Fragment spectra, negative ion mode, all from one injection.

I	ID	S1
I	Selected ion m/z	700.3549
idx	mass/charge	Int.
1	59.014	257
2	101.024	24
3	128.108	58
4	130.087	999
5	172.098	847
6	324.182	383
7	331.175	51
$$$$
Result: Low-mass fragments fit 130.087 C6H12NO2-, 59.014 C2H3O2-. Collision energy 27.5.

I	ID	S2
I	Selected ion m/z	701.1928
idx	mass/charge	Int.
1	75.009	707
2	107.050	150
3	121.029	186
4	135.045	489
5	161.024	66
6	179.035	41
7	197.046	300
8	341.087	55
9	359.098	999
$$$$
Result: Tentative formulas, best first: C30H37O19- (score 0.89, explains 84%). If right, neutral C30H38O19, [M-H]-. If C30H37O19-: fragments: 359.098 C15H19O10-, 197.046 C9H9O5-, 179.035 C9H7O4-, 161.024 C9H5O3-, 135.045 C8H7O2-, 121.029 C7H5O2-, 107.050 C7H7O-, 75.009 C2H3O3-. Collision energy 27.5.

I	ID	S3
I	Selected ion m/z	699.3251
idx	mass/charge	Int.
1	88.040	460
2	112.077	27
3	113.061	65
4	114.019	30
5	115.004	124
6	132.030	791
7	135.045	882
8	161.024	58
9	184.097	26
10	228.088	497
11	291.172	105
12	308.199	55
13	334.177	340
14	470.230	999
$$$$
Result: Low-mass fragments fit 115.004 C4H3O4-, 113.061 C6H9O2-, 88.040 C3H6NO2-. Collision energy 27.5.

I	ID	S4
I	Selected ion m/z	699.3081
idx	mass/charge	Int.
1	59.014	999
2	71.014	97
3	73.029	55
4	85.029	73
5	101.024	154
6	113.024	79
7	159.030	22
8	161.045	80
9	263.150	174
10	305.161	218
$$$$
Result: Low-mass fragments fit 113.024 C5H5O3-, 101.024 C4H5O3-, 85.029 C4H5O2-, 73.029 C3H5O2-, 71.014 C3H3O2-, 59.014 C2H3O2-. Collision energy 27.5.

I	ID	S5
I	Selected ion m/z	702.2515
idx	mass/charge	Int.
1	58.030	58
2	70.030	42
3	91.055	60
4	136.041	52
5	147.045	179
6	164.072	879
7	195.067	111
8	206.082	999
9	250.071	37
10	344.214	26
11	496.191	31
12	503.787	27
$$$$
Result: Low-mass fragments fit 91.055 C7H7-, 58.030 C2H4NO-. Collision energy 27.5.

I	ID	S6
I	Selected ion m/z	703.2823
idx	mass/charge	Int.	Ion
1	59.014	126	C2H3O2-
2	71.014	197	C3H3O2-
3	73.029	32	C3H5O2-
4	75.009	210	C2H3O3-
5	85.029	204	C4H5O2-
6	87.009	36	C3H3O3-
7	89.024	41	C3H5O3-
8	99.009	54	C4H3O3-
9	101.024	47	C4H5O3-
10	113.024	347	C5H5O3-
11	119.034	28
12	161.048	30
13	175.025	33	C6H7O6-
14	195.879	24
15	233.092	49
16	244.097	47
17	245.093	36
18	303.196	29	C19H27O3-
19	362.990	34
20	366.805	31
21	435.729	30
22	500.166	35
23	527.248	63
24	654.985	31
25	667.261	143	C32H43O15- (2 H2O lost)
26	703.282	999	C32H47O17- (precursor)
$$$$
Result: Ion C32H47O17-, likely [M-H]- of C32H48O17; structure open. Estimated probability 0.84. Collision energy 27.5.

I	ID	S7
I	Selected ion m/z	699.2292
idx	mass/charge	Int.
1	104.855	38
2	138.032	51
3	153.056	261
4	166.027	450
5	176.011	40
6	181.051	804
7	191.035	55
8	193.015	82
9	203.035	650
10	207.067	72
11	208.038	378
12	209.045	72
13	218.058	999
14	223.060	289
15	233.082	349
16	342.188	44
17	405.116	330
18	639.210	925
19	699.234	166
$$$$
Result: Losses from the precursor: C2H4O2 to 639.210. Low-mass fragments fit 153.056 C8H9O3-. Collision energy 27.5.

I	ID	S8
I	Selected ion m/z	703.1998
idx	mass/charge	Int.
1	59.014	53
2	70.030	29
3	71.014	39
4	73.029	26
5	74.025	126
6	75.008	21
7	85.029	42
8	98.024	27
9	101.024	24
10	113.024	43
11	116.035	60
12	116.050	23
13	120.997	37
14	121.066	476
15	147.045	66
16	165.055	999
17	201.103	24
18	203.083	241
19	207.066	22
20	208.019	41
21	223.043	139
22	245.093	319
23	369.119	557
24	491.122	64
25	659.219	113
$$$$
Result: Low-mass fragments fit 121.066 C8H9O-, 116.035 C4H6NO3-, 74.025 C2H4NO2-, 59.014 C2H3O2-. Collision energy 27.5.

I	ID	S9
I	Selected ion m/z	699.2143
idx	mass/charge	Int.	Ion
1	59.014	41	C2H3O2-
2	82.906	25
3	96.960	26
4	143.166	32
5	229.992	25
6	239.035	28
7	271.062	223	C15H11O5-
8	283.026	28
9	286.084	144	C16H14O5-•
10	297.039	58
11	301.107	31
12	310.047	101
13	311.057	446	C17H11O6-
14	312.063	199	C17H12O6-•
15	313.072	30
16	315.051	188	C16H11O7-
17	325.070	58
18	326.079	379	C18H14O6-•
19	327.051	784	C17H11O7-
20	330.075	519	C17H14O7-•
21	342.075	500	C18H14O7-•
22	345.098	688	C18H17O7-
23	357.058	43
24	357.098	665	C19H17O7-
25	362.237	27
26	375.107	33
27	379.388	33
28	699.215	999	C31H39O18- (precursor)
$$$$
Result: Best ion formula, uncertain: C31H39O18-. Estimated probability 0.87. Collision energy 27.5.

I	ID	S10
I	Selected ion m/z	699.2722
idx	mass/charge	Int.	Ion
1	59.014	976	C2H3O2-
2	69.034	60	C4H5O-
3	71.014	755	C3H3O2-
4	73.029	191	C3H5O2-
5	83.014	118	C4H3O2-
6	85.029	222	C4H5O2-
7	89.024	743	C3H5O3-
8	95.013	55	C5H3O2-
9	96.960	385
10	98.956	199
11	101.024	919	C4H5O3-
12	113.024	517	C5H5O3-
13	119.035	320	C4H7O4-
14	125.024	262	C6H5O3-
15	135.045	115	C8H7O2-
16	145.050	65	C6H9O4-
17	161.045	299	C6H9O5-
18	171.985	56
19	221.066	66
20	315.197	440	C20H27O3-
21	338.078	62
22	353.103	65	C20H17O6-
23	440.709	57
24	471.145	256
25	519.162	65
26	595.262	999	C26H43O15-
27	606.889	64
28	613.271	668	C26H45O16- (C3H2O3 lost)
29	639.303	95
30	655.283	459	C28H47O17- (CO2 lost)
$$$$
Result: Ion C29H47O19-, likely [M-H]- of C29H48O19; structure open. Estimated probability 0.74. Collision energy 27.5.

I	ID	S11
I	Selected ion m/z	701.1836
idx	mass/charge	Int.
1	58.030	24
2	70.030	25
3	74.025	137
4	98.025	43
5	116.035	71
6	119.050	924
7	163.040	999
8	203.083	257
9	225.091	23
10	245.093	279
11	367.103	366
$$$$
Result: Tentative formulas, best first: C32H33N2O16- (score 0.23, explains 97%). Low-mass fragments fit 119.050 C8H7O-, 116.035 C4H6NO3-, 74.025 C2H4NO2-. Collision energy 27.5.

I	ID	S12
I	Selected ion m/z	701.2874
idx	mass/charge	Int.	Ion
1	59.014	999	C2H3O2-
2	61.994	54
3	71.014	746	C3H3O2-
4	73.029	70	C3H5O2-
5	83.014	80	C4H3O2-
6	85.029	323	C4H5O2-
7	87.009	80	C3H3O3-
8	89.024	480	C3H5O3-
9	95.014	64	C5H3O2-
10	97.029	136	C5H5O2-
11	101.024	867	C4H5O3-
12	113.024	322	C5H5O3-
13	119.034	261	C4H7O4-
14	125.024	110	C6H5O3-
15	131.034	97	C5H7O4-
16	161.045	217	C6H9O5-
17	162.208	51
18	179.056	67	C6H11O6-
19	222.941	53
20	224.231	55
21	318.361	67
22	335.222	76
23	532.137	56
24	597.275	710
25	615.288	513	C26H47O16- (C3H2O3 lost)
26	657.305	429
$$$$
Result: Ion C29H49O19-, likely [M-H]- of C29H50O19; structure open. Estimated probability 0.83. Collision energy 27.5.

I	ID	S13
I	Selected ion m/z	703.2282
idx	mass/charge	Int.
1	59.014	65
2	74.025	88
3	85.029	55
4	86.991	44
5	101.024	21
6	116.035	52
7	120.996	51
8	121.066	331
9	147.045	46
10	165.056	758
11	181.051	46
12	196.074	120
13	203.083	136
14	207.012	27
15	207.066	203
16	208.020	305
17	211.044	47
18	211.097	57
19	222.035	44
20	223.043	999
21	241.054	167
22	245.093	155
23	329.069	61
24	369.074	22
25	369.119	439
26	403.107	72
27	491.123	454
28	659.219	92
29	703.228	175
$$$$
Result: Low-mass fragments fit 121.066 C8H9O-, 116.035 C4H6NO3-, 85.029 C4H5O2-, 74.025 C2H4NO2-, 59.014 C2H3O2-. Collision energy 27.5.

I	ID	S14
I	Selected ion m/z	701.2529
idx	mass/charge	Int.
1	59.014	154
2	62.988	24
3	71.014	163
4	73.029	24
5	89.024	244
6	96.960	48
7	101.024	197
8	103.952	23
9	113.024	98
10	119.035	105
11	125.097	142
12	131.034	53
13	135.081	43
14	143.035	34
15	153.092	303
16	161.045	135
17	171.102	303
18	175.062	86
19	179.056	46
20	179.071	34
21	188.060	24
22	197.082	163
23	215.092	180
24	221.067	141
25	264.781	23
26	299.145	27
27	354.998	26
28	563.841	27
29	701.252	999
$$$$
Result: Low-mass fragments fit 143.035 C6H7O4-, 135.081 C9H11O-, 119.035 C4H7O4-, 113.024 C5H5O3-, 101.024 C4H5O3-, 89.024 C3H5O3-, 73.029 C3H5O2-, 71.014 C3H3O2-, 59.014 C2H3O2-. Commonly read as 113.024 (hexuronic acid or hexose fragment), 89.024 (lactate), though other structures fit. Collision energy 27.5.

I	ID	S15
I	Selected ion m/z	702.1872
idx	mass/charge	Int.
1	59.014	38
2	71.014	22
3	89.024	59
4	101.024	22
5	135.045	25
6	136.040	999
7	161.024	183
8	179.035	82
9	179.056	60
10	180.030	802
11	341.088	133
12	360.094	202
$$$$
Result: Tentative formulas, best first: C33H36NO14S- (score 0.61, explains 100%). If right, neutral C33H37NO14S, [M-H]-. If C33H36NO14S-: assigned ions: 360.094 C14H18NO10-, 341.088 C15H17O9-, 180.030 C8H6NO4-, 179.056 C6H11O6-, 179.035 C9H7O4-, 161.024 C9H5O3-, 136.040 C7H6NO2-, 89.024 C3H5O3-. Collision energy 27.5.

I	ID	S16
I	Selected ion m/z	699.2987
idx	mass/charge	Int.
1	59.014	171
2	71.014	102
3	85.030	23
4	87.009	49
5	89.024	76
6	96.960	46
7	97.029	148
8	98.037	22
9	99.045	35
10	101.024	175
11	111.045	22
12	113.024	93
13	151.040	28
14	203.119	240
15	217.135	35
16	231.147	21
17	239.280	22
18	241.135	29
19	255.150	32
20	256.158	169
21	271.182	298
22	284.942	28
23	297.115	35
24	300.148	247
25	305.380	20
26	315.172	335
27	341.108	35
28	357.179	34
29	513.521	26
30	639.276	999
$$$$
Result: Low-mass fragments fit 113.024 C5H5O3-, 101.024 C4H5O3-, 97.029 C5H5O2-, 89.024 C3H5O3-, 71.014 C3H3O2-, 59.014 C2H3O2-. Collision energy 27.5.

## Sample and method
Species named by the depositors: Selaginella moellendorffii
Mass spectrometer: Q Exactive
Data set: Reference metabolome of Selaginella moellendorffii, several tissues, redundant spectra removed
